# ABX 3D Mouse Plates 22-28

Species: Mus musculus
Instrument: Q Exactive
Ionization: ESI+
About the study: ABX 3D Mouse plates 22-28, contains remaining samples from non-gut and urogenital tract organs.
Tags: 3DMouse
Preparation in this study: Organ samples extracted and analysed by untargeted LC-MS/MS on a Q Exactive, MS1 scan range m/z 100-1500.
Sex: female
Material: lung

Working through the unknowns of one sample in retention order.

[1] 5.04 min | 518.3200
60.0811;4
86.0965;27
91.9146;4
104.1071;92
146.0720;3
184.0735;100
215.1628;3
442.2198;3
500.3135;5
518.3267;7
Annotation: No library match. No confident formula. Fragments with one fitting formula: 104.1071 C5H14NO+, 86.0965 C5H12N+.

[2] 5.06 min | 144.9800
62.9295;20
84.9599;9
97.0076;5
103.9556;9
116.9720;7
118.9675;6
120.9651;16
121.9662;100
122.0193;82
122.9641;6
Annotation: Likely inorganic or metal-containing ion.

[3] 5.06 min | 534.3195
65.8848;2
77.0672;2
86.0966;21 [C5H12N+]
104.1071;87 [C5H14NO+]
125.0003;4 [C2H6O4P+]
184.0735;100 [C5H15NO4P+]
187.0367;3
317.7272;2
334.1422;3
534.3207;6 [precursor]
Annotation: Probably PC 18:2, C26H48NO8P, as [M+H]+.

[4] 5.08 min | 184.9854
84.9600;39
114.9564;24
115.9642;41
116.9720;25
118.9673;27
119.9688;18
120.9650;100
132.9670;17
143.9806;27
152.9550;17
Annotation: Likely inorganic or metal-containing ion.

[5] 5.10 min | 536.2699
67.0546;6 [C5H7+]
79.0545;5 [C6H7+]
81.0701;7 [C6H9+]
91.0542;7 [C7H7+]
105.0700;8 [C8H9+]
117.0700;27 [C9H9+]
131.0857;28 [C10H11+]
159.1170;100 [C12H15+]
160.1202;7
219.1384;10 [C14H19O2+]
Annotation: Likely formula C24H38O12 ([M+NH4]+, ion C24H42NO12+). A better scan would help confirm this.

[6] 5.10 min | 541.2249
67.0547;11 [C5H7+]
81.0701;13 [C6H9+]
91.0542;13 [C7H7+]
105.0699;13 [C8H9+]
117.0700;39 [C9H9+]
131.0859;36 [C10H11+]
159.1170;100 [C12H15+]
421.1839;14 [C20H30NaO8+]
481.2045;40 [C22H34NaO10+]
541.2255;55 [precursor]
Annotation: Likely formula C24H38O12 ([M+Na]+, ion C24H38NaO12+).
Chance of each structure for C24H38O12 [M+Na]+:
- 0.13 (3,5,7,9,11-pentaacetyloxy-10-methylundecyl) acetate, CC(=O)OCCC(CC(CC(CC(OC(C)=O)C(C)COC(C)=O)OC(C)=O)OC(C)=O)OC(C)=O
- 0.09 CC(=O)OCCC(CC(CC(CC(CC(C)OC(C)=O)OC(C)=O)OC(C)=O)OC(C)=O)OC(C)=O (in silico)
- 0.78 none of these

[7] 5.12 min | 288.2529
57.0705;4 [C4H9+]
69.0700;2
71.0858;3
102.0551;26 [C4H8NO2+]
106.0866;2
116.0707;80 [C5H10NO2+]
208.8824;2
226.8942;3
237.9087;7
288.2534;100 [precursor]
Annotation: [M+H]+ of C16H33NO3; probably 2-(dodecylamino)-3-hydroxybutanoic acid, CCCCCCCCCCCCNC(C(=O)O)C(C)O or a near isomer.
Chance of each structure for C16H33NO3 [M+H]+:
- 0.34 2-(dodecylamino)-3-hydroxybutanoic acid, CCCCCCCCCCCCNC(C(=O)O)C(C)O
- 0.06 3-[2-hydroxydodecyl(methyl)amino]propanoic acid, CCCCCCCCCCC(O)CN(C)CCC(=O)O
- 0.60 none of these

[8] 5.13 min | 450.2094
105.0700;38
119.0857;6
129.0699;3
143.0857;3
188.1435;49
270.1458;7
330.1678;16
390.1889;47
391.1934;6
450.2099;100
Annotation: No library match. No confident formula. Losses from the precursor: C2H4O2 to 390.1889, C6H12O6 to 270.1458. Fragments with one fitting formula: 143.0857 C11H11+, 129.0699 C10H9+, 119.0857 C9H11+, 105.0700 C8H9+.

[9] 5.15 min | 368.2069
105.0700;98 [C8H9+]
106.0786;7
119.0857;10 [C9H11+]
143.0857;8 [C11H11+]
159.1043;7
161.1331;7 [C12H17+]
171.1170;6 [C13H15+]
188.1435;100 [C13H18N+]
189.1467;7
206.1547;5 [C13H20NO+]
Annotation: Ion formula probably C19H30NO6+.

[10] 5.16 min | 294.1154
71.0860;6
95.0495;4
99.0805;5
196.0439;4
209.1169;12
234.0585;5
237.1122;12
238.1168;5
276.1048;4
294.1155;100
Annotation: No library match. No confident formula. Losses from the precursor: H2O to 276.1048. Fragments with one fitting formula: 99.0805 C6H11O+, 95.0495 C6H7O+, 71.0860 C5H11+.

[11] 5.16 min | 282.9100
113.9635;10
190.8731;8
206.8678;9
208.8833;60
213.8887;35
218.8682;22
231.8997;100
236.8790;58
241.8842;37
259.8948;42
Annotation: Likely inorganic or metal-containing ion.

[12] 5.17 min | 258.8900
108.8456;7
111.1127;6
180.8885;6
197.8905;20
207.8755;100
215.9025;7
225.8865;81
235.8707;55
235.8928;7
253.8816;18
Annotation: Likely inorganic or metal-containing ion.

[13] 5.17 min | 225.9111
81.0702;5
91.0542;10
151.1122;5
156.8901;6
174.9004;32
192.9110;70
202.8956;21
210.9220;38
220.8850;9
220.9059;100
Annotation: Likely inorganic or metal-containing ion.

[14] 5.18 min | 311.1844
57.0704;13 [C4H9+]
153.0549;9 [C8H9O3+]
181.0497;5 [C9H9O4+]
191.1072;4 [C12H15O2+]
209.1173;100 [C12H17O3+]
210.1204;5
237.1122;70 [C13H17O4+]
238.1159;6
255.1225;13 [C13H19O5+]
293.1746;4 [C17H25O4+]
Annotation: Likely formula C17H26O5 ([M+H]+, ion C17H27O5+).

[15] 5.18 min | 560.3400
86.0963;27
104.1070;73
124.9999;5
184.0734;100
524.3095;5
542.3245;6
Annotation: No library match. Tentative formulas, best first: C26H51NNaO10+ (85% of fragment height). Fragments with one fitting formula: 104.1070 C5H14NO+, 86.0963 C5H12N+.

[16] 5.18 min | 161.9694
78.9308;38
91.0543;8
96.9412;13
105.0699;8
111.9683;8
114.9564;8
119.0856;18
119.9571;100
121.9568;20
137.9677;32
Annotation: Likely inorganic or metal-containing ion.

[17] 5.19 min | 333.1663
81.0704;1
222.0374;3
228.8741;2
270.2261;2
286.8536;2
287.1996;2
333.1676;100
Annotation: Ion formula probably C17H26NaO5+. This ion alone may not settle the call.

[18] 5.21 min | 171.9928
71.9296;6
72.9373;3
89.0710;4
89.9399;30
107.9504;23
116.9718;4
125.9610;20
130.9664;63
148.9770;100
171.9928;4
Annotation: Likely inorganic or metal-containing ion.

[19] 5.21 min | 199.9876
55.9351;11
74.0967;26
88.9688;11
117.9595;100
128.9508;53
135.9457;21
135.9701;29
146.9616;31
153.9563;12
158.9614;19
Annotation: Likely inorganic or metal-containing ion.

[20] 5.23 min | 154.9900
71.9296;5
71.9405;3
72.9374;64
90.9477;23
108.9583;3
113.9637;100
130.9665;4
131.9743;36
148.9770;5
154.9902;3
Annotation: Likely inorganic or metal-containing ion.

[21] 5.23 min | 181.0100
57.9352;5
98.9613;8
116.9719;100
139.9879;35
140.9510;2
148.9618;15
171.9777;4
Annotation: Likely inorganic or metal-containing ion.

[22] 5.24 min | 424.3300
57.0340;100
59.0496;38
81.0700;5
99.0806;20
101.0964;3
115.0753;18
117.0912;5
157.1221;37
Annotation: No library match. No confident formula. Fragments with one fitting formula: 157.1221 C9H17O2+, 117.0912 C6H13O2+, 115.0753 C6H11O2+, 99.0806 C6H11O+, 59.0496 C3H7O+, 57.0340 C3H5O+.

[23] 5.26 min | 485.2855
95.0854;15 [C7H11+]
109.0647;15 [C7H9O+]
123.0803;21 [C8H11O+]
139.0754;40 [C8H11O2+]
188.1431;23 [C13H18N+]
228.1743;24 [C16H22N+]
246.1852;100 [C16H24NO+]
288.1962;16 [C18H26NO2+]
306.2061;25 [C18H28NO3+]
408.2379;13 [C22H34NO6+]
Annotation: Likely formula C24H37NO8 ([M+NH4]+, ion C24H41N2O8+).

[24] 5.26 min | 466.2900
60.9313;5
86.0965;20 [C5H12N+]
104.1068;80 [C5H14NO+]
184.0734;100 [C5H15NO4P+]
374.3448;5
461.3015;6
466.2942;8 [precursor]
Annotation: Likely formula C22H44NO7P ([M+H]+, ion C22H45NO7P+).

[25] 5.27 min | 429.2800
61.8902;2
387.2352;5 [C18H36NaO7+]
429.2819;100 [precursor]
Annotation: Ion formula probably C21H42NaO7+. This ion alone may not settle the call.

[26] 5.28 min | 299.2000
145.0652;31 [C10H9O+]
159.0804;77 [C11H11O+]
183.1170;22 [C14H15+]
197.8915;35
203.1432;15 [C14H19O+]
215.1434;78 [C15H19O+]
235.8708;27
253.8809;58
281.1896;41 [C20H25O+]
299.2010;100 [precursor]
Annotation: Tentatively 15-deoxy-PGJ2, CCCCCC=CC=C1C(=O)C=CC1CC=CCCCC(=O)O (C20H28O3, [M+H-H2O]+).
Chance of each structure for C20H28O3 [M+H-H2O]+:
- 0.54 15-deoxy-PGJ2, CCCCCC=CC=C1C(=O)C=CC1CC=CCCCC(=O)O
- 0.28 15-deoxy-Delta(12,14)-prostaglandin A2, CCCCCC=CC=C1C=CC(=O)C1CC=CCCCC(=O)O
- 0.18 none of these

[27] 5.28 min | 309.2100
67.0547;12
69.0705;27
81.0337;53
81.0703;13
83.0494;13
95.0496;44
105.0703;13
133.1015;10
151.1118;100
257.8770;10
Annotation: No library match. No confident formula. Fragments with one fitting formula: 133.1015 C10H13+, 105.0703 C8H9+, 95.0496 C6H7O+, 83.0494 C5H7O+, 81.0703 C6H9+, 81.0337 C5H5O+, 69.0705 C5H9+, 67.0547 C5H7+.

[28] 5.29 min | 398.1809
64.9255;2
77.8818;2
79.0545;56 [C6H7+]
97.0649;5 [C6H9O+]
105.0336;100 [C7H5O+]
115.9644;3
139.0758;5 [C8H11O2+]
321.1339;5 [C17H21O6+]
Annotation: Ion formula probably C19H28NO8+.

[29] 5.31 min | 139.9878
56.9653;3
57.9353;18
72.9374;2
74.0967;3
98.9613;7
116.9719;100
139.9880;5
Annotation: Likely inorganic or metal-containing ion. A better scan would help confirm this.

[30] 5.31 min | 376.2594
57.0704;13 [C4H9+ (*C(C)(C)C)]
209.1285;9 [C11H17N2O2+]
218.1285;2 [C12H16N3O+]
275.1755;4 [C16H23N2O2+ (*c1cc(NC(=O)C(C)(C)C)cc(NC(=O)C(C)(C)C)c1)]
292.2017;6 [C16H26N3O2+ (*Nc1cc(NC(=O)C(C)(C)C)cc(NC(=O)C(C)(C)C)c1)]
293.1848;8 [C16H25N2O3+]
302.1857;17 [C17H24N3O2+]
303.1887;2
358.2490;2 [C21H32N3O2+]
376.2595;100 [precursor]
Annotation: [M+H]+ of C21H33N3O3, probably CC(C)(C)C(=O)Nc1cc(NC(=O)C(C)(C)C)cc(NC(=O)C(C)(C)C)c1. Class: Benzene and substituted derivatives.
Chance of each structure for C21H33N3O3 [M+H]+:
- 0.75 CC(C)(C)C(=O)Nc1cc(NC(=O)C(C)(C)C)cc(NC(=O)C(C)(C)C)c1
- 0.25 none of these

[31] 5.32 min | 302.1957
55.0184;18 [C3H3O+]
84.0445;25 [C4H6NO+]
100.0394;12 [C4H6NO2+]
102.0549;14 [C4H8NO2+]
126.0550;11 [C6H8NO2+]
154.0499;14 [C7H8NO3+]
156.1021;10 [C8H14NO2+]
158.1177;100 [C8H16NO2+]
228.1232;47 [C11H18NO4+]
274.2007;10 [C14H28NO4+]
Annotation: Likely formula C15H27NO5 ([M+H]+, ion C15H28NO5+).

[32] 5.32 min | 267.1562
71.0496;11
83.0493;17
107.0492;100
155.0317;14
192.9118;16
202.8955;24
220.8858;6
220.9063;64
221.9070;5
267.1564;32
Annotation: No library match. No confident formula. Fragments with one fitting formula: 83.0493 C5H7O+, 71.0496 C4H7O+.

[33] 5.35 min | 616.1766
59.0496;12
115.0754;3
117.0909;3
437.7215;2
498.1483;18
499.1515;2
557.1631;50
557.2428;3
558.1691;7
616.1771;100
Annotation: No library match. No confident formula. Fragments with one fitting formula: 117.0909 C6H13O2+, 115.0754 C6H11O2+, 59.0496 C3H7O+.

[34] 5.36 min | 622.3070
67.0545;9 [C5H7+]
81.0701;14 [C6H9+]
93.0699;11 [C7H9+]
105.0699;13 [C8H9+]
129.0699;19 [C10H9+]
131.0857;9 [C10H11+]
143.0855;29 [C11H11+]
157.1015;11 [C12H13+]
185.1326;100 [C14H17+]
245.1536;29 [C16H21O2+]
Annotation: Ion formula probably C28H48NO14+.
Chance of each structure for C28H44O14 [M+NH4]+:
- 0.07 C=C(C(=O)OC)C1CCC2(C)C(OC3OC(CO)C(O)C(O)C3O)CCC(=C)C2C1OC1OC(CO)C(O)C(O)C1O (in silico)
- 0.03 C=C(C(=O)OC)C1CCC2(C)C(OC3OC(CO)C(OC4OC(CO)C(O)C(O)C4O)C(O)C3O)CCC(=C)C2C1O (in silico)
- 0.90 none of these
